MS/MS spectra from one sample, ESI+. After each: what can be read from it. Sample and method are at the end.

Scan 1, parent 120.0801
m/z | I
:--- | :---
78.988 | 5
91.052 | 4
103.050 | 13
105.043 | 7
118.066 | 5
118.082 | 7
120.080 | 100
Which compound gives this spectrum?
Composition C8H10N+; not identified further. A better scan would help confirm this. Eluted at 39 s.

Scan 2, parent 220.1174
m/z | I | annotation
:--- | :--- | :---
90.054 | 35 | C3H8NO2+
91.058 | 3 | 
103.073 | 4 | 
116.030 | 3 | 
124.076 | 9 | C7H10NO+
135.050 | 4 | 
141.048 | 3 | 
142.085 | 5 | C7H12NO2+
184.098 | 12 | C9H14NO3+
199.098 | 4 | 
202.105 | 23 | 
203.113 | 4 | 
214.931 | 3 | 
220.116 | 100 | precursor
Best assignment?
Likely pantothenic acid, CC(C)(CO)C(O)C(=O)NCCC(=O)O (C9H17NO5, [M+H]+). Likely class: Organooxygen compounds. A better scan would help confirm this. Eluted at 51 s.
Ranked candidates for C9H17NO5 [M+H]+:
- pantothenic acid, CC(C)(CO)C(O)C(=O)NCCC(=O)O, p=0.86
- not listed, p=0.14

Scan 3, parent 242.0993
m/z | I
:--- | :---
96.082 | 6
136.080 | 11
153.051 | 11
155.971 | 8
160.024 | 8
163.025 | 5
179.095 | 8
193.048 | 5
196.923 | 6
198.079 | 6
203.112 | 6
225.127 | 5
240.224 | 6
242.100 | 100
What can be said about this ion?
Composition C9H17NNaO5+; not identified further. Another ion of the same compound would help confirm this. Eluted at 51 s.

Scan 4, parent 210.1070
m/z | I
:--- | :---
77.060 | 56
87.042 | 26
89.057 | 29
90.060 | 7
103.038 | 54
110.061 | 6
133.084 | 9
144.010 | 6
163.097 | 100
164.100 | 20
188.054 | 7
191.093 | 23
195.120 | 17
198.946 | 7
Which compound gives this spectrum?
By mass alone: 103.038 C4H7O3+, 77.060 C3H9O2+. No formula scored well. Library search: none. Eluted at 52 s.

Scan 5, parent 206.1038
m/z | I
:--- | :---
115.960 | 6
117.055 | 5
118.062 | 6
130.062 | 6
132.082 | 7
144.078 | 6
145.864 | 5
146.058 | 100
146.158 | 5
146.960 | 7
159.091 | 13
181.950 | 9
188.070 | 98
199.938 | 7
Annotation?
By mass alone: 159.091 C10H11N2+, 117.055 C5H9O3+. Tentative formulas, best first: C9H12N5O+ 0.46. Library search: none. Eluted at 92 s.

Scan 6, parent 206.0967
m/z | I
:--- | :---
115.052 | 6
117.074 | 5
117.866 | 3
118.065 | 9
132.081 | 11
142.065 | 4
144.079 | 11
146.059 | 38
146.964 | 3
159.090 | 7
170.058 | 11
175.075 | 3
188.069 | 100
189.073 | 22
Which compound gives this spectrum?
No formula scored well. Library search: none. Eluted at 93 s.

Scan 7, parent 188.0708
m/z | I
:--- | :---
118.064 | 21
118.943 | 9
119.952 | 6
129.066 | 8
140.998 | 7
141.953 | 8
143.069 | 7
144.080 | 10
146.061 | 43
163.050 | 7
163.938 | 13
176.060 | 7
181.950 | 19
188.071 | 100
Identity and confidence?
Composition C11H10NO2+; not identified further. Eluted at 98 s.

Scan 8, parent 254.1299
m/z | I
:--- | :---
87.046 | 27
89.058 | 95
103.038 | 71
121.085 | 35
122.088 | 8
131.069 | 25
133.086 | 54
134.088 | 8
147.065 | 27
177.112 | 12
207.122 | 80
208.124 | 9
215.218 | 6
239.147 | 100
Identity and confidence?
No formula scored well. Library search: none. Eluted at 109 s.

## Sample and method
Sample origin: Homo sapiens
MS platform: maXis impact HD
Extract: 90% ethanol-water
Method: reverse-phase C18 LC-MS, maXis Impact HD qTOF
Material: stool (fecal swab)
Project: American Gut Phase 1 - Metabolomics
